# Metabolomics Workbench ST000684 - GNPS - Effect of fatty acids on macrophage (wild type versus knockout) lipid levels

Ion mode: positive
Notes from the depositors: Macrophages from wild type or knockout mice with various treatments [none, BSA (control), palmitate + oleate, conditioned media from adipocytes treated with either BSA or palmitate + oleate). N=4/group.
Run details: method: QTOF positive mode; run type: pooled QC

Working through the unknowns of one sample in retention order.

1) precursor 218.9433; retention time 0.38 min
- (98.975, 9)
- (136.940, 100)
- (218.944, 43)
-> Reads as inorganic or metal-containing ion. (p = 0.80)

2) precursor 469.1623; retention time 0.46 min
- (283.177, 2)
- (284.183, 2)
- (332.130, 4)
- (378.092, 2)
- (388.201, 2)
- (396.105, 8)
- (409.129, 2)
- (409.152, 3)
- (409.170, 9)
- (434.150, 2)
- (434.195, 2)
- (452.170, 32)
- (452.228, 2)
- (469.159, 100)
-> Ion formula probably C24H30KO7+. Another ion of the same compound would help confirm this.

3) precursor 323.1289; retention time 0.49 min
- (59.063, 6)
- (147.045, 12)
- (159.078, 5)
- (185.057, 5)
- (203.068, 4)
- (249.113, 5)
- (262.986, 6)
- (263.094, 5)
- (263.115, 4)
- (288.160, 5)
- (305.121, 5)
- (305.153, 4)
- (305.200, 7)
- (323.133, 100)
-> Unknown.

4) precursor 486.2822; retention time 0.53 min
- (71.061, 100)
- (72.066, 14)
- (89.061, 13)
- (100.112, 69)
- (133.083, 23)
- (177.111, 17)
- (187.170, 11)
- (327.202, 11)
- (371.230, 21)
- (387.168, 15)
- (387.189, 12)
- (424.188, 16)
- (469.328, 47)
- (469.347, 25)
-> Fragments with one fitting formula: 100.112 C6H14N+, 89.061 C4H9O2+, 71.061 C3H7N2+.

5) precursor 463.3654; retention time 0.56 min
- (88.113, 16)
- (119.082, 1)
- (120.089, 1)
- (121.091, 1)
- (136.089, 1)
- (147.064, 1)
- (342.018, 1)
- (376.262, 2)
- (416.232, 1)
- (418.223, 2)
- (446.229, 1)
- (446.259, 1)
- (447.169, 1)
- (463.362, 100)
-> Formula candidates: C26H47N4O3+, score 0.11. Fragments with one fitting formula: 88.113 C5H14N+.

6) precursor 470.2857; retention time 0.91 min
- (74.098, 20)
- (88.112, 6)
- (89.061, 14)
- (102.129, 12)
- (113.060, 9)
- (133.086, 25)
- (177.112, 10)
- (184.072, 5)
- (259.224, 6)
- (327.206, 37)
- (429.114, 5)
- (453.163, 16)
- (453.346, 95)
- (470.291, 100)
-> Fragments with one fitting formula: 113.060 C6H9O2+, 102.129 C6H16N+, 88.112 C5H14N+.

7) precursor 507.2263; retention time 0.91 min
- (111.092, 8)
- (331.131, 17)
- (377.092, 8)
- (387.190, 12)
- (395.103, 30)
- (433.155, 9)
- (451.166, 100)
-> Losses from the precursor: C4H8 to 451.166. Fragments with one fitting formula: 111.092 C6H11N2+.

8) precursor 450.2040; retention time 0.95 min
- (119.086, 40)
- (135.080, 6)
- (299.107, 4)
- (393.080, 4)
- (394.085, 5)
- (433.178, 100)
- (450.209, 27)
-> Formula candidates: C25H28N3O5+, score 0.34; C22H32N3O5S+, score 0.27; C20H33N3NaO5S+, score 0.12. Losses from the precursor: NH3 to 433.178. Fragments with one fitting formula: 119.086 C9H11+.

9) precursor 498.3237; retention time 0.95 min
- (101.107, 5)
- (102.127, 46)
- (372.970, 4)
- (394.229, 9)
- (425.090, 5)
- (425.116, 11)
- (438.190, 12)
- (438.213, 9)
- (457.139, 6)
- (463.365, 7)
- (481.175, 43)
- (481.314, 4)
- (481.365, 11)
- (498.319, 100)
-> Fragments with one fitting formula: 102.127 C6H16N+, 101.107 C5H13N2+.

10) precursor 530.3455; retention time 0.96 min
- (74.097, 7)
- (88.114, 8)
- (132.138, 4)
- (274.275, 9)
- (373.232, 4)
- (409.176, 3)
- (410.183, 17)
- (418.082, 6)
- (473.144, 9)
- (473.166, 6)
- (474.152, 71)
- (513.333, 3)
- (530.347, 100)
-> Fragments with one fitting formula: 132.138 C7H18NO+, 74.097 C4H12N+.

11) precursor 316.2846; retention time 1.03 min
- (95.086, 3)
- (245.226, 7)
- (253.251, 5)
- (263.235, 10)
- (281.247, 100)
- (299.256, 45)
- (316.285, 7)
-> Ion formula probably C18H38NO3+. Another ion of the same compound would help confirm this. (p = 0.81).
Peak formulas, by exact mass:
316.285 = precursor
281.247 = C18H33O2+
245.226 = C18H29+

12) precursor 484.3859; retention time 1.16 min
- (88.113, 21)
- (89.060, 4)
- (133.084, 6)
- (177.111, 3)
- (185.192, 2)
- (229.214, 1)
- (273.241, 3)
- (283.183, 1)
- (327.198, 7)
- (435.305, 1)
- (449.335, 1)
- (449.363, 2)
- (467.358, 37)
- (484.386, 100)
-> Formula candidates: C23H55N3O5P+, score 0.26. Losses from the precursor: NH3 to 467.358. Fragments with one fitting formula: 89.060 C4H9O2+, 88.113 C5H14N+.

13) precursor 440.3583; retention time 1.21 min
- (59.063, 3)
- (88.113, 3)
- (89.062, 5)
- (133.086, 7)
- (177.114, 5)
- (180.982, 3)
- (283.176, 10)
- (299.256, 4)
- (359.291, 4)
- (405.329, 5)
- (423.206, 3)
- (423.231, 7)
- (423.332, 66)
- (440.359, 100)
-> [M+NH4]+ of C22H46O7; a weak lead is CCCCCCCCCCOCCOCCOCCOCCOCCOCCO or something close to it. Class: Organooxygen compounds. This scan alone may not settle the call. (p = 0.51).
Chance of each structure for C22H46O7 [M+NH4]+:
CCCCCCCCCCOCCOCCOCCOCCOCCOCCO (0.51)
CC(C)CCCCCCCOCCOCCOCCOCCOCCOCCO (0.04)
none of these (0.45)
Peak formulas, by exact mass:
440.359 = precursor
423.332 = C22H47O7+
283.176 = C12H27O7+
133.086 = C6H13O3+

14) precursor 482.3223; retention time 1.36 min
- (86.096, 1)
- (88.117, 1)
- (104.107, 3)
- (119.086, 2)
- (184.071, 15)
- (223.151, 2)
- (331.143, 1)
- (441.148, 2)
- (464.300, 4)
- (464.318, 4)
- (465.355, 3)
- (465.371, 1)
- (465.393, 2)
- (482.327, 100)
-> Fragments with one fitting formula: 119.086 C9H11+, 104.107 C5H14NO+, 86.096 C5H12N+. Possible markers: 104.107 (choline).

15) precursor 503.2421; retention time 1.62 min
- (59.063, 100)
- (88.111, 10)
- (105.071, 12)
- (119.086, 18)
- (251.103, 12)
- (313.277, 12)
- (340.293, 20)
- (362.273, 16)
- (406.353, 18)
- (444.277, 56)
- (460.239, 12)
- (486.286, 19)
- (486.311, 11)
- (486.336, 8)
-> Fragments with one fitting formula: 119.086 C9H11+, 88.111 C5H14N+.

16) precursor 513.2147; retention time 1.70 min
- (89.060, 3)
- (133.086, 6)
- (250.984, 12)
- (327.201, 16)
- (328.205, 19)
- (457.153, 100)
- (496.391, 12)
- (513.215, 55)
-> Formula candidates: C25H37O9S+, score 0.08. Losses from the precursor: C4H8 to 457.153.

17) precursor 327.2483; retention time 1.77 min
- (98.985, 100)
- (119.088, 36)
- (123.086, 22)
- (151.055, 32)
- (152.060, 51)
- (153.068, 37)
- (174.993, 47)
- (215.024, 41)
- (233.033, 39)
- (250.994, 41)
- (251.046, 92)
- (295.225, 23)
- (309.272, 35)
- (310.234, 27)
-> Unassigned.

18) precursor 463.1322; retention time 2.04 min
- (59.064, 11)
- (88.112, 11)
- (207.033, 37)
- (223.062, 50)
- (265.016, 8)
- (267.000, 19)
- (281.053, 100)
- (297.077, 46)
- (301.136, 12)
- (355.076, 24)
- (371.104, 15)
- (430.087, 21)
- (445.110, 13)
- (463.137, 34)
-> Reads as siloxane background ion. (p = 0.95)

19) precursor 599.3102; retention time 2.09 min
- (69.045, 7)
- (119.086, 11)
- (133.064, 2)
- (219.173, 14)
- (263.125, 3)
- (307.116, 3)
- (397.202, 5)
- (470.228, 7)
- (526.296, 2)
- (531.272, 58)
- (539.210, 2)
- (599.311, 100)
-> Fragments with one fitting formula: 119.086 C9H11+, 69.045 C3H5N2+.

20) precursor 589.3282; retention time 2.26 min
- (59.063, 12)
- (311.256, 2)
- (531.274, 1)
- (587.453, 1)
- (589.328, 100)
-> Ion formula probably C35H45N2O6+. Another ion of the same compound would help confirm this.

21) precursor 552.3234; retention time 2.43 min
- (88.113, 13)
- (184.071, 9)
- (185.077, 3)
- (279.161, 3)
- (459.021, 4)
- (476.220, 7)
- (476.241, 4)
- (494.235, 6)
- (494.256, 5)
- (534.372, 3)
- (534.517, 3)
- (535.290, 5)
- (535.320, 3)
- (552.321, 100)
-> Fragments with one fitting formula: 88.113 C5H14N+.

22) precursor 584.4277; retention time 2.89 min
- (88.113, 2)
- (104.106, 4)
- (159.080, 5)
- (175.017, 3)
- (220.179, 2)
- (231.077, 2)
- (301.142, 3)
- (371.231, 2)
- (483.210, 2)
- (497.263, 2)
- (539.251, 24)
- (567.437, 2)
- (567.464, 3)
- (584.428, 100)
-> Fragments with one fitting formula: 104.106 C5H14NO+, 88.113 C5H14N+. Possible markers: 104.106 (choline).

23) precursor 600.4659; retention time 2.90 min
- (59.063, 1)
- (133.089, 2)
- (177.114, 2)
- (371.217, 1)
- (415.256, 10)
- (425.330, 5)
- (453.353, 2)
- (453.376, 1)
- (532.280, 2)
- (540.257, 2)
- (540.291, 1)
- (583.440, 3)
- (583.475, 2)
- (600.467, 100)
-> Ion formula probably C30H66NO10+. (p = 0.89).
Peak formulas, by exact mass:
600.467 = precursor
583.440 = C30H63O10+
415.256 = C18H39O10+
177.114 = C11H15NO+•

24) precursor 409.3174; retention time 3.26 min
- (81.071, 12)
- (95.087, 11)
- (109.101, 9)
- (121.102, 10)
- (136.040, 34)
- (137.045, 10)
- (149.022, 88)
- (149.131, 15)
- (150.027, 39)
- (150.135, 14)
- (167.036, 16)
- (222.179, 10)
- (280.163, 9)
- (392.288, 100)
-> Fragments with one fitting formula: 121.102 C9H13+, 109.101 C8H13+.

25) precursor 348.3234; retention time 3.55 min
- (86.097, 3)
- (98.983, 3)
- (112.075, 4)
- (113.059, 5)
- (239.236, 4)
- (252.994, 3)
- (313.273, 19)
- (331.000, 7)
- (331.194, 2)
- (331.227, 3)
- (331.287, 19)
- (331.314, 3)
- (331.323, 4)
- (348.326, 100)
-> Ion formula probably C23H42NO+.

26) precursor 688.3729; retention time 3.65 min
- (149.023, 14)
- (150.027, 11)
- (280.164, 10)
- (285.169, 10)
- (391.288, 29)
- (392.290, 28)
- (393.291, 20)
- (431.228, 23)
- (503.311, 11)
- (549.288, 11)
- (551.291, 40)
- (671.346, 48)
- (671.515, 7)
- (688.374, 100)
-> Losses from the precursor: NH3 to 671.346.

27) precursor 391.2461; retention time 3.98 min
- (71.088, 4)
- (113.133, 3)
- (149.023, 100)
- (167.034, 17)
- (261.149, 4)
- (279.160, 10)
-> Formula candidates: C23H35O5+, score 0.31.

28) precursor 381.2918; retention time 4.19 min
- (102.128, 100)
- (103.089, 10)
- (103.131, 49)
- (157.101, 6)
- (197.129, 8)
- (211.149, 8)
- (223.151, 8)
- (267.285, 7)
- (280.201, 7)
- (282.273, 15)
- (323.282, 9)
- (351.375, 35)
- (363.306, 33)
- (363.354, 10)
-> Fragments with one fitting formula: 157.101 C12H13+, 102.128 C6H16N+.

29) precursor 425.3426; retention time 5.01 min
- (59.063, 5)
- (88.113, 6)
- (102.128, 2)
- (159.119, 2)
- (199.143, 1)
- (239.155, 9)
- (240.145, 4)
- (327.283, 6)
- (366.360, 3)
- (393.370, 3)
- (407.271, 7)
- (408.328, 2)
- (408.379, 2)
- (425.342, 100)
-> Fragments with one fitting formula: 102.128 C6H16N+, 88.113 C5H14N+.
